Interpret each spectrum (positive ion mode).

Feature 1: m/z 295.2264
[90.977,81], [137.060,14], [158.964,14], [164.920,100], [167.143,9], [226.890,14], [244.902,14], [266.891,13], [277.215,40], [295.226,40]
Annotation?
C18H31O3+; most likely C18H30O3 as [M+H]+. No structure assigned. Much of the strong signal is not assigned to this ion. Eluted at 1319 s. Collision energy 25.

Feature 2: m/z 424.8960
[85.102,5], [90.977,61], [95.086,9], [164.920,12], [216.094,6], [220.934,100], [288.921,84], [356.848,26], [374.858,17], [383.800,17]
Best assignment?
Low-mass fragments fit 95.086 C7H11+. Eluted at 1319 s. Collision energy 25.

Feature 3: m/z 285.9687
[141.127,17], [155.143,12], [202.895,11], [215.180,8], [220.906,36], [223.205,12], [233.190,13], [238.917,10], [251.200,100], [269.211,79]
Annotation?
Unassigned. The spectrum may be mixed. Eluted at 1321 s. Collision energy 25.

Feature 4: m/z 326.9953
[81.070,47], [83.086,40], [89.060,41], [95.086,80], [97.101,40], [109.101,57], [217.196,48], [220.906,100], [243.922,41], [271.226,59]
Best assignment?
Low-mass fragments fit 109.101 C8H13+, 97.101 C7H13+, 95.086 C7H11+, 89.060 C4H9O2+, 83.086 C6H11+, 81.070 C6H9+. Commonly read as 89.060 (polyethylene glycol unit), though other structures fit. The spectrum may be mixed. Eluted at 1322 s. Collision energy 25.

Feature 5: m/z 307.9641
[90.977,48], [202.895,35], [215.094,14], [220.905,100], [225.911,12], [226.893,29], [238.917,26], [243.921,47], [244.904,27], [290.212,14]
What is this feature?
Reads as inorganic or metal-containing ion. The spectrum may be mixed. Eluted at 1322 s. Collision energy 25.

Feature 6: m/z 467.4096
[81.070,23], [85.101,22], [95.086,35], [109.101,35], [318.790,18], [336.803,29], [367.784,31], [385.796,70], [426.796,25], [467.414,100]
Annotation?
Low-mass fragments fit 109.101 C8H13+, 95.086 C7H11+, 85.101 C6H13+, 81.070 C6H9+. Eluted at 1324 s. Collision energy 25.

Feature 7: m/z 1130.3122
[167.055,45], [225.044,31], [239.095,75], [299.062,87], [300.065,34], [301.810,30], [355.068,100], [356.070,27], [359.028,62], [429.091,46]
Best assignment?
Reads as siloxane background ion. Eluted at 1325 s. Collision energy 25.

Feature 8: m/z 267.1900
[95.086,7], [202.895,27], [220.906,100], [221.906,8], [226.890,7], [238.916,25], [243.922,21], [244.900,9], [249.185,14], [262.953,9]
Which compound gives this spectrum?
Low-mass fragments fit 95.086 C7H11+. Eluted at 1329 s. Collision energy 25.

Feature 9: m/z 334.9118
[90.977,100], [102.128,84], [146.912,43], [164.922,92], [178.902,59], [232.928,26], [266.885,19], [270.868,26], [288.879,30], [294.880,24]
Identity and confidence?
Reads as inorganic or metal-containing ion. The spectrum may be mixed. Eluted at 1331 s. Collision energy 25.

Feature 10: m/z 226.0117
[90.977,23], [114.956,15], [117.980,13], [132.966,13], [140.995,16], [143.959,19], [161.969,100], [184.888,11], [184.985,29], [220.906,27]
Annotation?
Reads as inorganic or metal-containing ion. The spectrum may be mixed. Eluted at 1332 s. Collision energy 25.

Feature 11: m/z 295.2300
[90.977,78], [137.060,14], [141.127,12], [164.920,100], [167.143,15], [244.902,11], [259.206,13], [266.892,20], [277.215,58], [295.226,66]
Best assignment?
Unknown. Eluted at 1334 s. Collision energy 25.

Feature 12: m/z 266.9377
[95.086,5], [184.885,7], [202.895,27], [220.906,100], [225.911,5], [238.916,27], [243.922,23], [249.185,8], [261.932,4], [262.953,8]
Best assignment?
Reads as inorganic or metal-containing ion. Eluted at 1335 s. Collision energy 25.

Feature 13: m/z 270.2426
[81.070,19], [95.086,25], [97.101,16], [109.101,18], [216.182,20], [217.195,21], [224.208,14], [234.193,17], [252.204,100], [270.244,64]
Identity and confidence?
Ion formula probably C16H32NO2+. The spectrum may be mixed. Eluted at 1340 s. Collision energy 25.

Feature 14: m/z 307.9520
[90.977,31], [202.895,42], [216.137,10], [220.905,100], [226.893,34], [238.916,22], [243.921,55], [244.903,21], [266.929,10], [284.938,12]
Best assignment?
Reads as inorganic or metal-containing ion. The spectrum may be mixed. Eluted at 1341 s. Collision energy 25.

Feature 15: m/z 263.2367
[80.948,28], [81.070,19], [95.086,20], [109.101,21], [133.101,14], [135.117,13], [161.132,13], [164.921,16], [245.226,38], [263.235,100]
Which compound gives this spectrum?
Neutral losses: H2O to 245.226. Low-mass fragments fit 161.132 C12H17+, 135.117 C10H15+, 133.101 C10H13+, 109.101 C8H13+, 95.086 C7H11+, 81.070 C6H9+. Eluted at 1341 s. Collision energy 25.

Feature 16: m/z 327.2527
[81.070,24] C6H9+, [89.060,16], [95.086,33] C7H11+, [109.101,29] C8H13+, [123.117,16] C9H15+, [217.195,20] C16H25+, [220.906,31], [243.922,18], [271.226,30], [327.253,100] precursor
What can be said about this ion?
Composition C19H35O4+; not identified further. A better scan would help confirm this. The spectrum may be mixed. Eluted at 1343 s. Collision energy 25.

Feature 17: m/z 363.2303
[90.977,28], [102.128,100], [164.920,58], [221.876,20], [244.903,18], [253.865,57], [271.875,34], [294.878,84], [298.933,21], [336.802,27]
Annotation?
Low-mass fragments fit 102.128 C6H16N+. Eluted at 1343 s. Collision energy 25.

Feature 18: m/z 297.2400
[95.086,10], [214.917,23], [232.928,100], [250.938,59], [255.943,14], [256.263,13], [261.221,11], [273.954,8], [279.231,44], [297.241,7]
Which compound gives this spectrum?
Neutral losses: H2O to 279.231. Low-mass fragments fit 95.086 C7H11+. The spectrum may be mixed. Eluted at 1348 s. Collision energy 25.

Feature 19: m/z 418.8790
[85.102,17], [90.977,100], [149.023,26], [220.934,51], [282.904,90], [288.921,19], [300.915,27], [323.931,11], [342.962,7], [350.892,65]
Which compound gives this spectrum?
Reads as inorganic or metal-containing ion. Eluted at 1348 s. Collision energy 25.

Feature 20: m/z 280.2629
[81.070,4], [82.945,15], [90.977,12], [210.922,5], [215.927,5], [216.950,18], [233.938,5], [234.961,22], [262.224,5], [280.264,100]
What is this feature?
Ion formula probably C18H34NO+. Another ion of the same compound would help confirm this. The spectrum may be mixed. Eluted at 1348 s. Collision energy 25.

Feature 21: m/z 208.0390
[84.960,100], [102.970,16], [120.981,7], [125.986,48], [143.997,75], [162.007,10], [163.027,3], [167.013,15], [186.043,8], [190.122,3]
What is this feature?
Reads as calcium adduct ion (CaC7H10N3O2+). Eluted at 1349 s. Collision energy 25.

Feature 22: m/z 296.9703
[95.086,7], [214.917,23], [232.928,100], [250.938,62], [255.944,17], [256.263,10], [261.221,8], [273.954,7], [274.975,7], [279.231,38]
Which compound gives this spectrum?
Low-mass fragments fit 95.086 C7H11+. Eluted at 1353 s. Collision energy 25.

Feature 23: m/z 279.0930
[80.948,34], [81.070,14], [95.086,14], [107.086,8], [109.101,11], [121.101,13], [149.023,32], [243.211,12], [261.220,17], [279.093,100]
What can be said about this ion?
Unknown. The spectrum may be mixed. Eluted at 1355 s. Collision energy 25.

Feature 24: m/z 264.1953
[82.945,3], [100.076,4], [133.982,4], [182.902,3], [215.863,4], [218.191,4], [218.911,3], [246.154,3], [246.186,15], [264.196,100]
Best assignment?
Composition C16H26NO2+; not identified further. Eluted at 1360 s. Collision energy 25.

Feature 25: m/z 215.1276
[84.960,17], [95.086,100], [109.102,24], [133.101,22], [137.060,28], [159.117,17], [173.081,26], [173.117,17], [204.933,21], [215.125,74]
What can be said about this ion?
Neutral losses: C2H2O to 173.117, C3H6 to 173.081. Tentative formulas, best first: C11H19O4+ 0.84. If C11H19O4+: assigned ions: 173.117 C9H17O3+, 173.081 C8H13O4+, 137.060 C8H9O2+, 133.101 C10H13+, 109.102 C8H13+, 95.086 C7H11+. Eluted at 1362 s. Collision energy 25.

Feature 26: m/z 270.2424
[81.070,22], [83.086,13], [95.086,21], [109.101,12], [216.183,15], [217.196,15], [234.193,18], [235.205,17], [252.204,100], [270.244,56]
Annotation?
Ion formula probably C16H32NO2+. The spectrum may be mixed. Eluted at 1363 s. Collision energy 25.

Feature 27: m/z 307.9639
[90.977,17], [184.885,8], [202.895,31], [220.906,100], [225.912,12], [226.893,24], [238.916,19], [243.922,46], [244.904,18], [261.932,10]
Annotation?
Reads as inorganic or metal-containing ion. Eluted at 1363 s. Collision energy 25.

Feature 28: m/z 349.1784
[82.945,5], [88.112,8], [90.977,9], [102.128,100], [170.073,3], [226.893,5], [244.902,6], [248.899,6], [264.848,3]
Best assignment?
Low-mass fragments fit 102.128 C6H16N+, 88.112 C5H14N+. The spectrum may be mixed. Eluted at 1364 s. Collision energy 25.

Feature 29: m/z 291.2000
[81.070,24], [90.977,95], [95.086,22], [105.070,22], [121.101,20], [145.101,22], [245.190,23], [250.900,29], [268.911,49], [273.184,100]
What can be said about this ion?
Low-mass fragments fit 81.070 C6H9+. Eluted at 1371 s. Collision energy 25.

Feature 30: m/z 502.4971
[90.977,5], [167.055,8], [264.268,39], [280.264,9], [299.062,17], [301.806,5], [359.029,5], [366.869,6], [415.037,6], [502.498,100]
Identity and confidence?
Composition C34H64NO+; not identified further. Another ion of the same compound would help confirm this. Eluted at 1371 s. Collision energy 25.

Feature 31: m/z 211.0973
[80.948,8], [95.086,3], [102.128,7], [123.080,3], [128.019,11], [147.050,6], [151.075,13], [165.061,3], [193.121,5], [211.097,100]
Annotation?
Ion formula probably C11H15O4+. The spectrum may be mixed. Eluted at 1374 s. Collision energy 25.

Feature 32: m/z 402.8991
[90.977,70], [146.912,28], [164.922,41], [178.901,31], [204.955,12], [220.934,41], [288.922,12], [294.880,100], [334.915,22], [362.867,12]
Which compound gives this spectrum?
Reads as inorganic or metal-containing ion. Eluted at 1375 s. Collision energy 25.

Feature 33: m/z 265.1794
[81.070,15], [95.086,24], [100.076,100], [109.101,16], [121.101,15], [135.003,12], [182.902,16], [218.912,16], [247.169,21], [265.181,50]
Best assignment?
Ion formula probably C16H25O3+. The call may need more than this one scan. The spectrum may be mixed. Eluted at 1375 s. Collision energy 25.

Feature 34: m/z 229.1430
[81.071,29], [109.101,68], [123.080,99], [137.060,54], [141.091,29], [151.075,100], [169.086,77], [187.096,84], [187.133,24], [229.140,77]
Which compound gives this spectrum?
Neutral losses: C2H2O to 187.133, C3H6 to 187.096. Low-mass fragments fit 141.091 C8H13O2+, 123.080 C8H11O+, 109.101 C8H13+, 81.071 C6H9+. Eluted at 1379 s. Collision energy 25.

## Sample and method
Organism or sample type: Homo sapiens
Acquired on: ABI Sciex 6600 TripleTOF
Strain: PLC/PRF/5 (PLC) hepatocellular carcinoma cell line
Material: Cultured cells
Genotype: circLARP2 knockout
Sample: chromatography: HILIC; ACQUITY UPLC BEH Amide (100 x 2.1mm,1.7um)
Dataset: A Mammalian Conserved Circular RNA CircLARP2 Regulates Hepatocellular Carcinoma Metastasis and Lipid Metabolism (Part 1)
